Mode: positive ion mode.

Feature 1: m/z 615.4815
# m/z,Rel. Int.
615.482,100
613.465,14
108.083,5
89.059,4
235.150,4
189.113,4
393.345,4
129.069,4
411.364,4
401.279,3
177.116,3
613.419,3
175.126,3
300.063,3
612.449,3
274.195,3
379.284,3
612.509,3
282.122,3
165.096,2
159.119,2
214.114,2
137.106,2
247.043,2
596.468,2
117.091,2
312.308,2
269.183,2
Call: Low-mass fragments fit 129.069 C10H9+, 117.091 C6H13O2+, 89.059 C4H9O2+. Possible markers: 89.059 (polyethylene glycol unit). tR 12.2 min.

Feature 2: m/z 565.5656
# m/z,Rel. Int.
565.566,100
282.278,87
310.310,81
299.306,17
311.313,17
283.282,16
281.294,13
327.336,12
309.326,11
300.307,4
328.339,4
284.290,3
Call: The ion is C36H73N2O2+. This scan alone may not settle the call. tR 12.2 min.

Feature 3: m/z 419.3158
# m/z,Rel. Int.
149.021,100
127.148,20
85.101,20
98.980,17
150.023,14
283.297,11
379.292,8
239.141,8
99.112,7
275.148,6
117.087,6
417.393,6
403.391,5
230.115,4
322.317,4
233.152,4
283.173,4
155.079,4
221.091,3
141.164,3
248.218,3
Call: Tentative composition C26H43O4+. Much of the strong signal is not assigned to this ion. tR 12.2 min.

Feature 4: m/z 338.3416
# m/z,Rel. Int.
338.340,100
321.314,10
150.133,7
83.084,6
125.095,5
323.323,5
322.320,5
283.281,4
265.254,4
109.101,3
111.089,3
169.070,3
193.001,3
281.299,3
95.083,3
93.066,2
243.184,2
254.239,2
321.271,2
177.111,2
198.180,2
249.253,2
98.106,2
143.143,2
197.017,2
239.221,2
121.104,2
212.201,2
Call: Tentative composition C22H44NO+. tR 12.2 min.

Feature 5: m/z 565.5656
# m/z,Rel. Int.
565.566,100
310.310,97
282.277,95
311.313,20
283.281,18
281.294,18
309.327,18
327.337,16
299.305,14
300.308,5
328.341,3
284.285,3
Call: Likely N-[2-(hexadecanoylamino)ethyl]octadecanamide, CCCCCCCCCCCCCCCCCC(=O)NCCNC(=O)CCCCCCCCCCCCCCC or a close isomer (C36H72N2O2, [M+H]+). Class: Fatty Acyls. tR 12.3 min.
Candidates for C36H72N2O2 [M+H]+, with the chance of each: 0.73 N-[2-(hexadecanoylamino)ethyl]octadecanamide, CCCCCCCCCCCCCCCCCC(=O)NCCNC(=O)CCCCCCCCCCCCCCC; 0.27 not listed
Peaks: 565.566 = C36H73N2O2+ precursor; 310.310 = C20H40NO+; 299.305 = C18H39N2O+; 282.277 = C18H36NO+; 281.294 = C18H37N2+

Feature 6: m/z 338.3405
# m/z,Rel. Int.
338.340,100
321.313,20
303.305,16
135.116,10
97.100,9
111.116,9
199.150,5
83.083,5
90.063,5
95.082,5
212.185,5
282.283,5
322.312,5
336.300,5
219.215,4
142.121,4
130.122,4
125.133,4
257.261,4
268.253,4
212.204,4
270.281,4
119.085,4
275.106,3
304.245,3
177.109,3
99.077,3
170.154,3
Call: C22H44NO+; most likely C22H43NO as [M+H]+. No structure assigned. tR 12.3 min.

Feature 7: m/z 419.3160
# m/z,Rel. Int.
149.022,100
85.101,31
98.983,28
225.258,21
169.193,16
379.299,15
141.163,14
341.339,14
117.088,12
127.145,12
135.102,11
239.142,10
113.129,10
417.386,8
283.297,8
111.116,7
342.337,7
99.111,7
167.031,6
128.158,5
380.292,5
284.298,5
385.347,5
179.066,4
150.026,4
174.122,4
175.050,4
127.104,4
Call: Tentative composition C26H43O4+. Class: Benzene and substituted derivatives. tR 12.1 min.
Peaks: 283.297 = C19H39O+ (C7H4O3 lost); 169.193 = C12H25+; 149.022 = C8H5O3+; 141.163 = C10H21+; 111.116 = C8H15+; 85.101 = C6H13+

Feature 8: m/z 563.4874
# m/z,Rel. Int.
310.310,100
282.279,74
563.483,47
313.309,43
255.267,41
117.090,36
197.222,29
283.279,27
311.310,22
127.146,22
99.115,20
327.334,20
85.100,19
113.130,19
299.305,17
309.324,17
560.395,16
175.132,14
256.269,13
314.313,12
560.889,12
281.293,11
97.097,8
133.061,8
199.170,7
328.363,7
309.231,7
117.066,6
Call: Low-mass fragments fit 117.090 C6H13O2+, 85.100 C6H13+. tR 12.2 min.

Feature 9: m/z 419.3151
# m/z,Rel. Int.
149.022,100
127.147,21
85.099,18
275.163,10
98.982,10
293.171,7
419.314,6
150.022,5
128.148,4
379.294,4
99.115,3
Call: Tentatively Diisononyl phthalate, CC(C)CCCCCCOC(=O)c1ccccc1C(=O)OCCCCCCC(C)C or a related isomer (C26H42O4, [M+H]+). Class: Benzene and substituted derivatives. This scan alone may not settle the call. tR 12.1 min.
Candidates for C26H42O4 [M+H]+, with the chance of each: 0.39 Diisononyl phthalate, CC(C)CCCCCCOC(=O)c1ccccc1C(=O)OCCCCCCC(C)C; 0.06 Bis(3,5,5-trimethylhexyl) phthalate, CC(CCOC(=O)c1ccccc1C(=O)OCCC(C)CC(C)(C)C)CC(C)(C)C; 0.03 Di(2,6-dimethyl-4-heptyl) phthalate, CC(C)CC(CC(C)C)OC(=O)c1ccccc1C(=O)OC(CC(C)C)CC(C)C; 0.03 bis(4,6-dimethylheptyl) benzene-1,2-dicarboxylate, CC(C)CC(C)CCCOC(=O)c1ccccc1C(=O)OCCCC(C)CC(C)C; 0.49 not listed
Peaks: 419.314 = C26H43O4+ precursor; 275.163 = C17H23O3+ (C9H20O lost); 149.022 = C8H5O3+; 127.147 = C9H19+

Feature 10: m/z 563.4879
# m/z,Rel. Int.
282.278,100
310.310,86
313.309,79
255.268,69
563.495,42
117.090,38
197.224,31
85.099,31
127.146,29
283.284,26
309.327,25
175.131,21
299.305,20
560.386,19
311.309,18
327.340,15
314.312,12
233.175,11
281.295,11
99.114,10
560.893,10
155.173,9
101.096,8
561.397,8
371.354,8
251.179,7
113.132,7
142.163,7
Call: Low-mass fragments fit 117.090 C6H13O2+, 113.132 C8H17+, 101.096 C6H13O+. Formula candidates: C33H63N4O3+, score 0.10. tR 12.2 min.

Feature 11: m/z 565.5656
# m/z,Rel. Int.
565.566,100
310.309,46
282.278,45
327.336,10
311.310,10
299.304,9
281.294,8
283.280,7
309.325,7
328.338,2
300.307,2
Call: Likely N-[2-(hexadecanoylamino)ethyl]octadecanamide, CCCCCCCCCCCCCCCCCC(=O)NCCNC(=O)CCCCCCCCCCCCCCC or a close isomer (C36H72N2O2, [M+H]+). Class: Fatty Acyls. tR 12.3 min.
Candidates for C36H72N2O2 [M+H]+, with the chance of each: 0.73 N-[2-(hexadecanoylamino)ethyl]octadecanamide, CCCCCCCCCCCCCCCCCC(=O)NCCNC(=O)CCCCCCCCCCCCCCC; 0.27 not listed
Peaks: 565.566 = C36H73N2O2+ precursor; 327.336 = C20H43N2O+; 310.309 = C20H40NO+; 309.325 = C20H41N2+; 299.304 = C18H39N2O+; 282.278 = C18H36NO+; 281.294 = C18H37N2+

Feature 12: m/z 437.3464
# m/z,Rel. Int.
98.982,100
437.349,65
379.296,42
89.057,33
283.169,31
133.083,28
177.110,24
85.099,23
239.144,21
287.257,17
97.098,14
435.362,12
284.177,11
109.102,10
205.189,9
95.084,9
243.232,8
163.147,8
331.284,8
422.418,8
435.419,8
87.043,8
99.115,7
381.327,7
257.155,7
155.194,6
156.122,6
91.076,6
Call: Low-mass fragments fit 163.147 C12H19+, 87.043 C4H7O2+. tR 12.3 min.

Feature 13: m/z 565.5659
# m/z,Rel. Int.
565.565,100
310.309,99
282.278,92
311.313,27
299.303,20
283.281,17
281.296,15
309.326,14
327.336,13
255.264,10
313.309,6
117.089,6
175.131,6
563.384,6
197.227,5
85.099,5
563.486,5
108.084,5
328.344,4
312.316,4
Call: Likely N-[2-(hexadecanoylamino)ethyl]octadecanamide, CCCCCCCCCCCCCCCCCC(=O)NCCNC(=O)CCCCCCCCCCCCCCC or a close isomer (C36H72N2O2, [M+H]+). Class: Fatty Acyls. This scan alone may not settle the call. tR 12.2 min.
Candidates for C36H72N2O2 [M+H]+, with the chance of each: 0.74 N-[2-(hexadecanoylamino)ethyl]octadecanamide, CCCCCCCCCCCCCCCCCC(=O)NCCNC(=O)CCCCCCCCCCCCCCC; 0.26 not listed
Peaks: 565.565 = C36H73N2O2+ precursor; 327.336 = C20H43N2O+; 313.309 = C20H41O2+; 310.309 = C20H40NO+; 299.303 = C18H39N2O+; 282.278 = C18H36NO+; 117.089 = C6H13O2+

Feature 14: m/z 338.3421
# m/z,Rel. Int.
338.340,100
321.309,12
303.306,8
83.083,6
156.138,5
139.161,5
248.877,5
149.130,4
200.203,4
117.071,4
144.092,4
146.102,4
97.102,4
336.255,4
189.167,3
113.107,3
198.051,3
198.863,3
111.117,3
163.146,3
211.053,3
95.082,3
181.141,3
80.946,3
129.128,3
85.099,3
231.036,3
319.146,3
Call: Tentative composition C22H44NO+. This scan alone may not settle the call. tR 12.3 min.

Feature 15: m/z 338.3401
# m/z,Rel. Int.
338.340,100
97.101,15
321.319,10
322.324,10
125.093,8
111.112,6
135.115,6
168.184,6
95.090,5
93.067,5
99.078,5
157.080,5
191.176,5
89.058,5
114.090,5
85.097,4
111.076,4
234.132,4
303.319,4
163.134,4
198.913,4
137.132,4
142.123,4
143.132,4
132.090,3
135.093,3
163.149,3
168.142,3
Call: C22H44NO+; most likely C22H43NO as [M+H]+. No structure assigned. tR 12.3 min.

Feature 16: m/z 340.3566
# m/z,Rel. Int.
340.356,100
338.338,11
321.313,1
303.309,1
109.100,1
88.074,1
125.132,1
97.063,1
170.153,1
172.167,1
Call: The ion is C22H46NO+. tR 12.3 min.

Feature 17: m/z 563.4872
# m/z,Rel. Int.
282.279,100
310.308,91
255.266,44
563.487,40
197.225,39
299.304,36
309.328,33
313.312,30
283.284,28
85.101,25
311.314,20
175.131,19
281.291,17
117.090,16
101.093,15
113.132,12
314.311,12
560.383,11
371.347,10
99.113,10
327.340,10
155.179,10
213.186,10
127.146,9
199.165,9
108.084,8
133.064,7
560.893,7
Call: Low-mass fragments fit 155.179 C11H23+, 117.090 C6H13O2+, 113.132 C8H17+, 85.101 C6H13+. tR 12.1 min.

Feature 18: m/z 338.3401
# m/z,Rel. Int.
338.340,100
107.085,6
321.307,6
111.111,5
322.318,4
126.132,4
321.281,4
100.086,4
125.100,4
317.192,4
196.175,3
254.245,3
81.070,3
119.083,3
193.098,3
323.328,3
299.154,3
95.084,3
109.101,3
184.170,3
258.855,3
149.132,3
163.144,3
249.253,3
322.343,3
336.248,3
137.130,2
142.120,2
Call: Tentative composition C22H44NO+. This scan alone may not settle the call. tR 12.2 min.

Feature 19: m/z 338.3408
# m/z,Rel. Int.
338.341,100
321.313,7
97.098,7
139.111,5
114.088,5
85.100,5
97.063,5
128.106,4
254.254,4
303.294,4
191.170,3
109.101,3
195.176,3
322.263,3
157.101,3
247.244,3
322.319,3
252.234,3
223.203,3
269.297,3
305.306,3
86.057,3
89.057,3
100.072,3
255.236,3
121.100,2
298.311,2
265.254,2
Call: C22H44NO+; most likely C22H43NO as [M+H]+. No structure assigned. tR 12.2 min.

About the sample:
Study organism: Sediment community
MS platform: maXis
Study design: Standards and controls accompanying a study of the metabolome of Belizean sediment. The runs include pure compound standards, a resin blank and sediment extracts made with different solvents.
This injection: method: maXis; material: sediment extract; extract: ethyl acetate
Project: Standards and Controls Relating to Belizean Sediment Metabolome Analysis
Tags: Sediment metabolome
Repository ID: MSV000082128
